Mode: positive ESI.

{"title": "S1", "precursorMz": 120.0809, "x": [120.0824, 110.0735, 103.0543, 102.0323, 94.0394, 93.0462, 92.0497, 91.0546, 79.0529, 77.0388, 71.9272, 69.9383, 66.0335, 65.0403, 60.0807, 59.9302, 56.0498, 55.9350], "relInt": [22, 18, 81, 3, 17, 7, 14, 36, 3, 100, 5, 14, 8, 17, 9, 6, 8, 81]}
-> Best ion formula, uncertain: C8H10N+. The call may need more than this one scan. Estimated probability 0.66.
Peaks: 56.0498: C3H6N+ loss of C5H4; 66.0335: C4H4N+ loss of C4H6; 77.0388: C6H5+ loss of C2H5N; 91.0546: C7H7+ loss of CH3N; 92.0497: C6H6N+ loss of C2H4; 103.0543: C8H7+ loss of NH3

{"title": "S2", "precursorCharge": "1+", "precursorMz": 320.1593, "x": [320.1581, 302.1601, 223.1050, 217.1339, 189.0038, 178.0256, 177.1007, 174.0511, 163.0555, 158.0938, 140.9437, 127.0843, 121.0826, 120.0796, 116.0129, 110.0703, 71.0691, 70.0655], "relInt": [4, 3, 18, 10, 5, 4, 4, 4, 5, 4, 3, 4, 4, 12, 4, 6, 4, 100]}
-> [M+H]+ of C16H21N3O4; probably Pro-Phe-Gly, O=C(O)CNC(=O)C(Cc1ccccc1)NC(=O)C1CCCN1 or a near isomer. Class: Polypeptides. Estimated probability 0.73.
Peaks: 70.0655: C4H8N+; 110.0703: C5H8N3+; 120.0796: C8H10N+; 217.1339: C13H17N2O+; 320.1581: C16H22N3O4+ (precursor)
Ranked candidates for C16H21N3O4 [M+H]+: Pro-Phe-Gly, O=C(O)CNC(=O)C(Cc1ccccc1)NC(=O)C1CCCN1 (73%); not listed (27%)

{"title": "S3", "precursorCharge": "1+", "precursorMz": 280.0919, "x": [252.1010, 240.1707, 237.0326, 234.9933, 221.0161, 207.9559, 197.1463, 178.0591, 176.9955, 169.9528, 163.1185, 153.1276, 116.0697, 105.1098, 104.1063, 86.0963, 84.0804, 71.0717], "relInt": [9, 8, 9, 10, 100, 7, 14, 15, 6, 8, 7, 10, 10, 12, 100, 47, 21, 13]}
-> Tentatively Glycero-3-phosphocholine, C[N+](C)(C)CCOP(=O)([O-])OCC(O)CO (C8H20NO6P, [M+Na]+). Class: Glycerophospholipids. Estimated probability 0.58.
Peaks: 84.0804: C5H10N+; 86.0963: C5H12N+; 104.1063: C5H14NO+; 116.0697: C5H10NO2+; 178.0591: C4H14NNaO3P+
Ranked candidates for C8H20NO6P [M+Na]+: Glycero-3-phosphocholine, C[N+](C)(C)CCOP(=O)([O-])OCC(O)CO (58%); beta-glycerylphosphocholine, C[N+](C)(C)CCOP(=O)([O-])OC(CO)CO (12%); not listed (30%)

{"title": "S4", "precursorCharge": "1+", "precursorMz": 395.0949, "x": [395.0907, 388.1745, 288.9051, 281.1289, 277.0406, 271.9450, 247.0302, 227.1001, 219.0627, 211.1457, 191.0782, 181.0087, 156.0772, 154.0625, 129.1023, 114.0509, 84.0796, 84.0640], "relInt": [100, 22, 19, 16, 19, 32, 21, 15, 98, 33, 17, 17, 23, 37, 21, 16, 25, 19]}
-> Mass differences fit C6H8O6 to 219.0627. Low-mass fragments fit 129.1023 C6H13N2O+. No confident formula. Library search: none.

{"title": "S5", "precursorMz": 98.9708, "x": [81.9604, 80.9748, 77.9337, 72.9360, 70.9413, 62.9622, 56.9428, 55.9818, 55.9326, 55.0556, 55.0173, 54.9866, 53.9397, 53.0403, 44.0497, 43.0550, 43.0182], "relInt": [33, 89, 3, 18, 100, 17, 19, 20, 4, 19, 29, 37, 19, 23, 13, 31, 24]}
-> Reads as inorganic or metal-containing ion. Estimated probability 0.80.

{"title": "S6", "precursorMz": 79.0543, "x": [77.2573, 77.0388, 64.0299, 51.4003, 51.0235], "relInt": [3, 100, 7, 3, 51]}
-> Best ion formula, uncertain: C6H7+.

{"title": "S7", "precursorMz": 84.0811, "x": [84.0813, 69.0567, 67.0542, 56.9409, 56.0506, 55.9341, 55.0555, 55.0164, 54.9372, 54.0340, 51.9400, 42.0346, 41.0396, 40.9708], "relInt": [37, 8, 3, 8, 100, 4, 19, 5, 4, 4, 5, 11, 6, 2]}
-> Best ion formula, uncertain: C5H10N+. This scan alone may not settle the call.

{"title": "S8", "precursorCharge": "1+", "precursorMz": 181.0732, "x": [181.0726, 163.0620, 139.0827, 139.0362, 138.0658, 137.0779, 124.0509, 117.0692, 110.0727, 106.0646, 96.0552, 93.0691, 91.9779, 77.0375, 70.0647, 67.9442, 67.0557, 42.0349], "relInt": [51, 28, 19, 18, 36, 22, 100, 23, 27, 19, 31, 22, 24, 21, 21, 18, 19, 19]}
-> Mass differences fit H2O to 163.0620. Low-mass fragments fit 138.0658 C6H8N3O+, 117.0692 C9H9+, 106.0646 C7H8N+, 96.0552 C4H6N3+, 70.0647 C4H8N+. Often a marker: 70.0647 (proline immonium); isomers are possible. No confident formula. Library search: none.

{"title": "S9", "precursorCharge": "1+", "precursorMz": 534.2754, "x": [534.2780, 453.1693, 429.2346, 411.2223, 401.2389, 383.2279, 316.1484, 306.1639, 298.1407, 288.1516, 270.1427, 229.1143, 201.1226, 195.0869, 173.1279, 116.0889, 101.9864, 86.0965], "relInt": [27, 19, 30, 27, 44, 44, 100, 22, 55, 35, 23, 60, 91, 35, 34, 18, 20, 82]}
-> Best ion formula, uncertain: C22H40N5O10+. Estimated probability 0.66.
Peaks: 86.0965: C5H12N+; 173.1279: C8H17N2O2+; 195.0869: C8H11N4O2+; 201.1226: C9H17N2O3+; 229.1143: C5H17N4O6+; 288.1516: C7H22N5O7+; 298.1407: C15H22O6+•; 316.1484: C13H22N3O6+; 534.2780: C22H40N5O10+ (precursor)

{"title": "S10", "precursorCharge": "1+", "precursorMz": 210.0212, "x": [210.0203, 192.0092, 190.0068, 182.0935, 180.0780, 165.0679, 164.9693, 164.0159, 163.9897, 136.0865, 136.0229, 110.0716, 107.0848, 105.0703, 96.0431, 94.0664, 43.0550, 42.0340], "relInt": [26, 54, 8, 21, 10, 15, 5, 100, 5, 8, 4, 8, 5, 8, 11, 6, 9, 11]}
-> Best ion formula, uncertain: C9H8NO3S+. The call may need more than this one scan. Estimated probability 0.81.
Peaks: 42.0340: C2H4N+; 164.0159: C8H6NOS+ loss of CH2O2; 210.0203: C9H8NO3S+ (precursor)
Ranked candidates for C9H7NO3S [M+H]+: 2-(2-oxo-1,3-benzothiazol-3-yl)acetic acid, O=C(O)Cn1c(=O)sc2ccccc21 (18%); not listed (82%)

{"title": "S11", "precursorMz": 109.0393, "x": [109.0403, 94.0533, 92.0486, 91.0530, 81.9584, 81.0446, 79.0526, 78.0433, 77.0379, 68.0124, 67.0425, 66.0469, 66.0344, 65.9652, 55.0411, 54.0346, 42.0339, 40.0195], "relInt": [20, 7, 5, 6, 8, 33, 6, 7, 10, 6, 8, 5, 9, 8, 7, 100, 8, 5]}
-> Mass differences fit CO to 81.0446. Low-mass fragments fit 81.0446 C4H5N2+, 68.0124 C3H2NO+, 42.0339 C2H4N+. No confident formula. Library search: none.

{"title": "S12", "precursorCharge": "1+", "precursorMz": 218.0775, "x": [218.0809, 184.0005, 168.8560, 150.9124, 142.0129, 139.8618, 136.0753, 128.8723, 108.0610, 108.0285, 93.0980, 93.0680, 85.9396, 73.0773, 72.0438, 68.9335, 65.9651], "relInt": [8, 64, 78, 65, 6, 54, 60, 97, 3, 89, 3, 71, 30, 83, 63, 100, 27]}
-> Low-mass fragments fit 142.0129 C5H4NO4+, 136.0753 C8H10NO+, 72.0438 C3H6NO+. Often a marker: 136.0753 (tyrosine immonium); isomers are possible. No confident formula. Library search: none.

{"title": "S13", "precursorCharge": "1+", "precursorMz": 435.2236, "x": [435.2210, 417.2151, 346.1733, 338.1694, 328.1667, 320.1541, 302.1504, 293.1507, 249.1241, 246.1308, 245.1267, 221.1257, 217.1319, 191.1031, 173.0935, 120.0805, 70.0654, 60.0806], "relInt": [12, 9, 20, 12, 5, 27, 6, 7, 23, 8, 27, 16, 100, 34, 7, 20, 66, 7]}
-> Likely formula C21H30N4O6 ([M+H]+, ion C21H31N4O6+).

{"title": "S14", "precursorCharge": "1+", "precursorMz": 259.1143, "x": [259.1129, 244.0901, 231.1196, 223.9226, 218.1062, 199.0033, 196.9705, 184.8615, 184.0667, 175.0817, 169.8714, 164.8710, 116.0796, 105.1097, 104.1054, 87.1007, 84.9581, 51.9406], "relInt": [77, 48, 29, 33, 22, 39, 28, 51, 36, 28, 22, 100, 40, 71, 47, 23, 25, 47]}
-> Mass differences fit CO to 231.1196. No confident formula. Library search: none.

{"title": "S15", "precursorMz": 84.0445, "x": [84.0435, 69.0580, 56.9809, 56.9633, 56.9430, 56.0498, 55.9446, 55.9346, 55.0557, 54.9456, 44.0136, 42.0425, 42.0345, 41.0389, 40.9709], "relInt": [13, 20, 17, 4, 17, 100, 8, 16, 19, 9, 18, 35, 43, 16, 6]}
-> Best ion formula, uncertain: C4H6NO+. The call may need more than this one scan. Estimated probability 0.73.
Peaks: 41.0389: C3H5+ loss of HNCO; 42.0345: C2H4N+ loss of C2H2O; 44.0136: CH2NO+ loss of C3H4; 56.0498: C3H6N+ loss of CO; 84.0435: C4H6NO+ (precursor)

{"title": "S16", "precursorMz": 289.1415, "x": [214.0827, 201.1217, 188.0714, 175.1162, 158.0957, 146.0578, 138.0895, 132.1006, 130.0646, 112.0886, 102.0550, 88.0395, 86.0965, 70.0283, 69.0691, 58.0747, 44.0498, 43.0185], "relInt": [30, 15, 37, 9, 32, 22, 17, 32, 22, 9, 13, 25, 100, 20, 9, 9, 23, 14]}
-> Low-mass fragments fit 158.0957 C11H12N+, 130.0646 C9H8N+, 102.0550 C4H8NO2+, 88.0395 C3H6NO2+, 86.0965 C5H12N+, 70.0283 C3H4NO+, 69.0691 C5H9+, 44.0498 C2H6N+. Often a marker: 130.0646 (indole methylene), 86.0965 (leucine or isoleucine immonium); isomers are possible. No confident formula. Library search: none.

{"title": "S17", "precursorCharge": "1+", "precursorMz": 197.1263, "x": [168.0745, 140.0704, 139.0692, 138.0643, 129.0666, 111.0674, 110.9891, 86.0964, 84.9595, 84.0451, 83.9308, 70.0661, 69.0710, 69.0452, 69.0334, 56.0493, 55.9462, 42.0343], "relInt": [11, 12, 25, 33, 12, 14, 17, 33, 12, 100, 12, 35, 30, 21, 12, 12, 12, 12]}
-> Low-mass fragments fit 86.0964 C5H12N+, 56.0493 C3H6N+, 42.0343 C2H4N+. Often a marker: 86.0964 (leucine or isoleucine immonium); isomers are possible. No confident formula. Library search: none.

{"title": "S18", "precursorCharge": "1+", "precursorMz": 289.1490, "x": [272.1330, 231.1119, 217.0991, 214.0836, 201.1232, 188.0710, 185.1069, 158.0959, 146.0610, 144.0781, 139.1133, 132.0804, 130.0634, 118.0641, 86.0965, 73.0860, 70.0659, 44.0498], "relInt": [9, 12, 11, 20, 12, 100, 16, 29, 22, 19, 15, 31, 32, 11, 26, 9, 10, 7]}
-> Low-mass fragments fit 158.0959 C11H12N+, 132.0804 C9H10N+, 86.0965 C5H12N+, 44.0498 C2H6N+. Often a marker: 86.0965 (leucine or isoleucine immonium); isomers are possible. No confident formula. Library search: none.

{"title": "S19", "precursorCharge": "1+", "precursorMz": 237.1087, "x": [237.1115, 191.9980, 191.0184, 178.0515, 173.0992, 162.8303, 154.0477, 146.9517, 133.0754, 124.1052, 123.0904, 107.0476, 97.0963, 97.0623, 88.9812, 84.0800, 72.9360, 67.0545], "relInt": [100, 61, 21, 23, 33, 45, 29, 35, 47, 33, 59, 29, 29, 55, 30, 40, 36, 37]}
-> Low-mass fragments fit 133.0754 C8H9N2+, 84.0800 C5H10N+, 67.0545 C5H7+. Often a marker: 84.0800 (lysine or pipecolate immonium); isomers are possible. No confident formula. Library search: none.

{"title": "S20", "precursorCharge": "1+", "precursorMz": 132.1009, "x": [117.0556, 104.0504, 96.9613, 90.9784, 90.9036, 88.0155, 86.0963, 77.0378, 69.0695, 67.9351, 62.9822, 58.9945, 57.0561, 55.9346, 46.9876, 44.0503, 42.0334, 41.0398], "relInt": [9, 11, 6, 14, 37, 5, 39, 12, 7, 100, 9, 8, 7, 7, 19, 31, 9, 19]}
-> Mass differences fit CH2O2 to 86.0963. Low-mass fragments fit 86.0963 C5H12N+, 69.0695 C5H9+, 42.0334 C2H4N+. Often a marker: 86.0963 (leucine or isoleucine immonium); isomers are possible. No confident formula. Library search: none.

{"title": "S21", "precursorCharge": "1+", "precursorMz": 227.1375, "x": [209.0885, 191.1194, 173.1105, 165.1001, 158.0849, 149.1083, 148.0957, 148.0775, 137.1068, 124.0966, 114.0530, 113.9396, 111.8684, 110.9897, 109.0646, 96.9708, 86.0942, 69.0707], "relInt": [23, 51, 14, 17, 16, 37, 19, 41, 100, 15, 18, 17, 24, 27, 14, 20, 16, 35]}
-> Best ion formula, uncertain: C11H19N2O3+. The call may need more than this one scan.

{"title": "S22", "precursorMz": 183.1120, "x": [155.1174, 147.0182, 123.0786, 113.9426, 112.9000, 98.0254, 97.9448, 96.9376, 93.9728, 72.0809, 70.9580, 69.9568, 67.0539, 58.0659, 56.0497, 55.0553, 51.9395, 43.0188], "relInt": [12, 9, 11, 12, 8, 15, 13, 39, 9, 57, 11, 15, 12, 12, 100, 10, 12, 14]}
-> Best ion formula, uncertain: C9H15N2O2+. Estimated probability 0.59.
Peaks: 56.0497: C3H6N+; 58.0659: C3H8N+; 67.0539: C5H7+; 72.0809: C4H10N+; 155.1174: C8H15N2O+ loss of CO

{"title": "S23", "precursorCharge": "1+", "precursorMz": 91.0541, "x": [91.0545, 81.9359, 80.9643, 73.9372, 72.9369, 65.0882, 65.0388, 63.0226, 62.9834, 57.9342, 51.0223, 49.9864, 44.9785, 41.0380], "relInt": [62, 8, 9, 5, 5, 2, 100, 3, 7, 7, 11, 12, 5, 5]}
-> Best ion formula, uncertain: C7H7+. The call may need more than this one scan. Estimated probability 0.83.
Peaks: 41.0380: C3H5+ loss of C4H2; 51.0223: C4H3+ loss of C3H4; 65.0388: C5H5+ loss of C2H2; 91.0545: C7H7+ (precursor)

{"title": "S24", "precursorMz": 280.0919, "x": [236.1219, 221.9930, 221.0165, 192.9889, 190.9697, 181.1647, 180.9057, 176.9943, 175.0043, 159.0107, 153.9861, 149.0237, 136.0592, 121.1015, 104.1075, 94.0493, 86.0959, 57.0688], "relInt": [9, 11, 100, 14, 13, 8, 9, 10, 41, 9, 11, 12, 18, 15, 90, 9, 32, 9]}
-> Ion formula C8H20NNaO6P+; adduct and structure open.

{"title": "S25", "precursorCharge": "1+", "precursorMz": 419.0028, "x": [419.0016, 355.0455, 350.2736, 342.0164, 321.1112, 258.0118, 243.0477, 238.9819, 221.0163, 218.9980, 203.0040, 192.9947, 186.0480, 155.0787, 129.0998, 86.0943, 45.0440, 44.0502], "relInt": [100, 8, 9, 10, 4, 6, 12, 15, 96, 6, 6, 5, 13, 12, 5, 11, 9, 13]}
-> Ion formula C12H19Cl3NaO8+; adduct and structure open.

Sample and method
Species: Homo sapiens
Acquired on: 6545 Q-TOF LC/MS
Study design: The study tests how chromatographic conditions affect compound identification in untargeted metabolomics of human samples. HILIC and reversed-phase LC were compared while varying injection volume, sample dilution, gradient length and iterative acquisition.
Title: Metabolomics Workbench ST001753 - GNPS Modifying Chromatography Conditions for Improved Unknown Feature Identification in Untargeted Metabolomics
